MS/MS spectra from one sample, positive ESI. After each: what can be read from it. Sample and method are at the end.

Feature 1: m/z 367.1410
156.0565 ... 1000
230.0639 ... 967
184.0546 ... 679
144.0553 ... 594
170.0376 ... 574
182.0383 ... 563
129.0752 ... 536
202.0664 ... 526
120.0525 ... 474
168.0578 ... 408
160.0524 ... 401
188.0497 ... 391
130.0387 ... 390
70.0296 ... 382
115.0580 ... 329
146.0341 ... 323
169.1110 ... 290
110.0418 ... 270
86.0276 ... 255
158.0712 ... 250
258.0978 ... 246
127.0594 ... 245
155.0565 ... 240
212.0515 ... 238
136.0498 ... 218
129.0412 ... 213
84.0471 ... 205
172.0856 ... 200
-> By mass alone: 158.0712 C9H8N3+, 144.0553 C8H6N3+. Elutes at 115 s.

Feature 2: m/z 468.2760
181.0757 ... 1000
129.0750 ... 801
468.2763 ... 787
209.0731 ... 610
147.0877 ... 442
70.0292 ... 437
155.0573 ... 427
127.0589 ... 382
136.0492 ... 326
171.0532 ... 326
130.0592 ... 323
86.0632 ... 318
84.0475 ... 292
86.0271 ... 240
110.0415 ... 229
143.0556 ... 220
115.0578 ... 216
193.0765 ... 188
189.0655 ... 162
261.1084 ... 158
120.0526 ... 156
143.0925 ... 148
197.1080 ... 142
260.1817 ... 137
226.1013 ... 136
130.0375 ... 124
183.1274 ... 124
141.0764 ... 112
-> By mass alone: 143.0925 C5H11N4O+, 70.0292 C3H4NO+. Elutes at 166 s.

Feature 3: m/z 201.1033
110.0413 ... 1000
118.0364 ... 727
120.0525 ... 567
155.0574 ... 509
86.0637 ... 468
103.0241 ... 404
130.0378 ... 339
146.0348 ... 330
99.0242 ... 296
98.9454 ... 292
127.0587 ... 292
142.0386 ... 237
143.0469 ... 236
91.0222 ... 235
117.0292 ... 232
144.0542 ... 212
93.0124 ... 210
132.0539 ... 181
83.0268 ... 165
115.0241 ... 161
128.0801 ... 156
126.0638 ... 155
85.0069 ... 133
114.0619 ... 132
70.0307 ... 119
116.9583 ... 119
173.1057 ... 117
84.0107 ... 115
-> Unknown. Elutes at 112 s.

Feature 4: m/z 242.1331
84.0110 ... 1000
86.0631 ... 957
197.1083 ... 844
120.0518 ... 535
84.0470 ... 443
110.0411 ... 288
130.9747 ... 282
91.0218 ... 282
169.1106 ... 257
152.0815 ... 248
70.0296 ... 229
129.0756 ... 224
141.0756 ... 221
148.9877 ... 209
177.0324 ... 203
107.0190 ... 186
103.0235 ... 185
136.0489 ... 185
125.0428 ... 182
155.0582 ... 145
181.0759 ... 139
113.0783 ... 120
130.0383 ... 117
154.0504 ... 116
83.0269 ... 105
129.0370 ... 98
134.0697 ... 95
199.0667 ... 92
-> By mass alone: 152.0815 C7H10N3O+. Elutes at 151 s.

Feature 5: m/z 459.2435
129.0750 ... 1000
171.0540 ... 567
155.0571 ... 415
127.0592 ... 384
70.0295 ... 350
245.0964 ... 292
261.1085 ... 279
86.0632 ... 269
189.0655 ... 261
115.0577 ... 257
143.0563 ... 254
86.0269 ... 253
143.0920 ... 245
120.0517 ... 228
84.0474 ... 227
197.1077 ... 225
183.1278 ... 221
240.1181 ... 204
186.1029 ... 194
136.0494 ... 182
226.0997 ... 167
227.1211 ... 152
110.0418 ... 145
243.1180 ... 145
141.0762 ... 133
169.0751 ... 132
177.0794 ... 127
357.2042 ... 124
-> Not annotated. Elutes at 154 s.

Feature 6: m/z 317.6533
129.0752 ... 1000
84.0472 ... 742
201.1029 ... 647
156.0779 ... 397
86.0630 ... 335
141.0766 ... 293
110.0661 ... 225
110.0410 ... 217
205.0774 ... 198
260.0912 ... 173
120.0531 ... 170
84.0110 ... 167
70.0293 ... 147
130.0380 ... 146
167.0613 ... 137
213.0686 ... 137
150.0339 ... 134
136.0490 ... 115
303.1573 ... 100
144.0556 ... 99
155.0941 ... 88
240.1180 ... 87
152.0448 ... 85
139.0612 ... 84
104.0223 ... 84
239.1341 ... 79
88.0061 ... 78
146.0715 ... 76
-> Unknown. Elutes at 134 s.

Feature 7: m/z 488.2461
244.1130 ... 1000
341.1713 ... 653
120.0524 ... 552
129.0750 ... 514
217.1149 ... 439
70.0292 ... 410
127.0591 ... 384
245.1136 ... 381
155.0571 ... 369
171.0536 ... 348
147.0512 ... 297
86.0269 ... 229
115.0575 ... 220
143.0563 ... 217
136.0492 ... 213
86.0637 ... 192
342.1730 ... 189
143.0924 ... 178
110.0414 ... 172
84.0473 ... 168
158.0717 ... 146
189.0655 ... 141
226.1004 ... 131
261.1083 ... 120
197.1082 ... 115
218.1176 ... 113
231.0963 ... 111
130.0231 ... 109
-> By mass alone: 158.0717 C9H8N3+, 143.0924 C5H11N4O+, 70.0292 C3H4NO+. Elutes at 166 s.

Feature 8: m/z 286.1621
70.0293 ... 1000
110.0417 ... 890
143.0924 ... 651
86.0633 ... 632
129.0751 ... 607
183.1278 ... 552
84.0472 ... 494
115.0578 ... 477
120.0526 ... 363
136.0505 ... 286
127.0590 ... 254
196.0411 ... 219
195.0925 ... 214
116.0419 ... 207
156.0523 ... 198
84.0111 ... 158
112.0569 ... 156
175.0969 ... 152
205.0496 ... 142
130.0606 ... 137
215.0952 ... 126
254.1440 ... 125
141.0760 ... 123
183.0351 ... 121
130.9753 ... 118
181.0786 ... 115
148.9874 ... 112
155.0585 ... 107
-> By mass alone: 143.0924 C5H11N4O+, 70.0293 C3H4NO+. Elutes at 155 s.

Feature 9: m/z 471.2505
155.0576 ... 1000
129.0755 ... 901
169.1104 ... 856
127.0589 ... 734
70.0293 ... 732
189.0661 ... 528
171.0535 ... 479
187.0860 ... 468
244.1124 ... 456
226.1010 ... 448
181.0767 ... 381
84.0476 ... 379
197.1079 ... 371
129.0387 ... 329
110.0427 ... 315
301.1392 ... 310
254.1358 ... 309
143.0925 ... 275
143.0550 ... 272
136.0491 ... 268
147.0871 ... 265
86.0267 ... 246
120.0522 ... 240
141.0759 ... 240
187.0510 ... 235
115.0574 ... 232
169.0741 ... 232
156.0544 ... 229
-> By mass alone: 143.0925 C5H11N4O+, 70.0293 C3H4NO+. Elutes at 137 s.

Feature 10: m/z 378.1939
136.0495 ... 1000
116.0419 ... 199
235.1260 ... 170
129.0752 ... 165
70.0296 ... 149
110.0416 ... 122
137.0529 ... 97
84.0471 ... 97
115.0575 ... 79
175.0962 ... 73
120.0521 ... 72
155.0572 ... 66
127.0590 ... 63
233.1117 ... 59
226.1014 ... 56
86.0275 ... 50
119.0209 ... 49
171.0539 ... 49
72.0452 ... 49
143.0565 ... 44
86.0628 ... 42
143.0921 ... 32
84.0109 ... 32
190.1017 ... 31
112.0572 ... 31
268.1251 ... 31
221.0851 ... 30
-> Probably not a sample metabolite as such: magnesium adduct ion, MgC11H31N4O7Na+. Confidence 0.76. Elutes at 159 s.

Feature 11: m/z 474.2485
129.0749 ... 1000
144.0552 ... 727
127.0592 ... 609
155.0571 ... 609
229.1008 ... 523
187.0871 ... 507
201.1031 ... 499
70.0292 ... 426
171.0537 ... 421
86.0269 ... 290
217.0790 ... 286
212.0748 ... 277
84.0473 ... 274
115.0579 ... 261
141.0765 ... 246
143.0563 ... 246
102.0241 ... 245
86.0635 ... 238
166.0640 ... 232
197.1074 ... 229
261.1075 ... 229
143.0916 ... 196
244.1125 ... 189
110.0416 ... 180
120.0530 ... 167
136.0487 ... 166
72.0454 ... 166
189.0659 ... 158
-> By mass alone: 144.0552 C8H6N3+, 70.0292 C3H4NO+. Elutes at 161 s.

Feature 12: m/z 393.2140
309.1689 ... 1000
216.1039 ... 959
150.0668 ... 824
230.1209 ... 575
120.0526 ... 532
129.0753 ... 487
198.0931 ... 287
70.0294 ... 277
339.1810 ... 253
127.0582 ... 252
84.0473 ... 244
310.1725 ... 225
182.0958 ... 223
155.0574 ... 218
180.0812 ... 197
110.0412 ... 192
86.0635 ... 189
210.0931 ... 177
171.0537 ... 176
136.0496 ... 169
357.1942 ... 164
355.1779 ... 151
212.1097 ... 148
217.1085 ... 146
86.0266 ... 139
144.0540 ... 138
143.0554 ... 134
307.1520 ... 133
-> Losses from the precursor: 3 H2O to 339.1810. Elutes at 132 s.

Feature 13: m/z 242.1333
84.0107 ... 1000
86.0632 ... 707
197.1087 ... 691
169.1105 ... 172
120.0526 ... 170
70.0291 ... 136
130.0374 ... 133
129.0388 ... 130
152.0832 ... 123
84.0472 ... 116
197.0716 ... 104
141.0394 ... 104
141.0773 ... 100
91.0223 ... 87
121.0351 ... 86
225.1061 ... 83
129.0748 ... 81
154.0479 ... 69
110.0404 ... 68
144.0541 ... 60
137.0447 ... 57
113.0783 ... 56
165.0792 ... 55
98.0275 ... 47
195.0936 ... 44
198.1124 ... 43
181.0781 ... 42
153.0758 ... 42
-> By mass alone: 70.0291 C3H4NO+. Elutes at 116 s.

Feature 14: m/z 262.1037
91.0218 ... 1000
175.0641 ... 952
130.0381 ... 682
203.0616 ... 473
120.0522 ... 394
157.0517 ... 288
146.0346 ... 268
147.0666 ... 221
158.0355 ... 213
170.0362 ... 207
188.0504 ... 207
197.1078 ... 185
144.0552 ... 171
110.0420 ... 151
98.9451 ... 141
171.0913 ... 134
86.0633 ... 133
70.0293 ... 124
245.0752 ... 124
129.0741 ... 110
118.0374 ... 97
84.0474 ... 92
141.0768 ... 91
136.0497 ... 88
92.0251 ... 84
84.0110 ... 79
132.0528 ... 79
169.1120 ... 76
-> By mass alone: 147.0666 C7H7N4+, 141.0768 C5H9N4O+, 70.0293 C3H4NO+. Elutes at 135 s.

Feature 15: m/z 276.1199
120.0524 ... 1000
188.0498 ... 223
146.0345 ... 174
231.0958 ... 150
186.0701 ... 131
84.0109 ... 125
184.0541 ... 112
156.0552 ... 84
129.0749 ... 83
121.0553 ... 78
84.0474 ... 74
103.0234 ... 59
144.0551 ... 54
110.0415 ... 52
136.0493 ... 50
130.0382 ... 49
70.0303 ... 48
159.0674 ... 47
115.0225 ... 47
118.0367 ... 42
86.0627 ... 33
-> Formula candidates: C10H18N3O6+ 0.16. By mass alone: 156.0552 C9H6N3+, 144.0551 C8H6N3+. Elutes at 151 s.

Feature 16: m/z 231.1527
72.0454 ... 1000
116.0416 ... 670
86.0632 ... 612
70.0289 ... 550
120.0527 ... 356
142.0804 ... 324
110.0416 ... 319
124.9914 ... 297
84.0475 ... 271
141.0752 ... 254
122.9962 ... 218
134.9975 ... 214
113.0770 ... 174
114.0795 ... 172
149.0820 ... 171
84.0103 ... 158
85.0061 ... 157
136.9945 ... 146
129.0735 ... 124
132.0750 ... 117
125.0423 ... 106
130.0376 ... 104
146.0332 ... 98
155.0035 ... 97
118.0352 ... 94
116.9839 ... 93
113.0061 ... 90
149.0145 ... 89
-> By mass alone: 70.0289 C3H4NO+. Elutes at 109 s.

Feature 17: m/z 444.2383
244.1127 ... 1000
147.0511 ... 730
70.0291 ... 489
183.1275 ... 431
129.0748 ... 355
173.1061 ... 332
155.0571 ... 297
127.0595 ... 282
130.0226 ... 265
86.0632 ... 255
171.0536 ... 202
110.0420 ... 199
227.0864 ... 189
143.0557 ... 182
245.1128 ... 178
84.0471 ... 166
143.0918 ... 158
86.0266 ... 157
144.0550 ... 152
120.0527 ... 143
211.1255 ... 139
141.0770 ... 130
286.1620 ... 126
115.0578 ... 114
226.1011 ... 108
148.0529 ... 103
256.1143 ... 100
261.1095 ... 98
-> By mass alone: 141.0770 C5H9N4O+, 70.0291 C3H4NO+. Elutes at 149 s.

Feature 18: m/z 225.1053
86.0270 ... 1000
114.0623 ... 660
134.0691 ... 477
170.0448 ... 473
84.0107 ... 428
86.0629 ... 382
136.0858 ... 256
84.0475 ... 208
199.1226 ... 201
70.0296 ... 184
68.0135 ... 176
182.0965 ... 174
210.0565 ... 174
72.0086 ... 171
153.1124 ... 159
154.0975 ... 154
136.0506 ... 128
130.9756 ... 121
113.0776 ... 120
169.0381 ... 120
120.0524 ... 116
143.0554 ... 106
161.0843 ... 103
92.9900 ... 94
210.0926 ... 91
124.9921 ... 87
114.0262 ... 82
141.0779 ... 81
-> By mass alone: 68.0135 C3H2NO+. Elutes at 140 s.

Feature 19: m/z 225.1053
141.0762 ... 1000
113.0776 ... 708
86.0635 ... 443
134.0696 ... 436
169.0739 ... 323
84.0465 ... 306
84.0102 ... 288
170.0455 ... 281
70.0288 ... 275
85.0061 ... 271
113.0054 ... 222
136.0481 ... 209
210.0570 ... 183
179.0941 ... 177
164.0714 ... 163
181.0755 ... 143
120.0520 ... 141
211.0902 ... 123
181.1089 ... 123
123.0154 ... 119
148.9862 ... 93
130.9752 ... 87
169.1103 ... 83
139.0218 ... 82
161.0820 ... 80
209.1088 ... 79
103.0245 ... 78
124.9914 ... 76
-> By mass alone: 70.0288 C3H4NO+. Elutes at 117 s.

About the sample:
Study organism: Skin microbe isolates
Acquired on: impact HD
Sample metadata: extract: SPE HLB, 100% MeOH elution; medium: TSB; setting: human skin isolate; material: culture extract of skin isolate
Title: Human Skin Microbiome Isolates
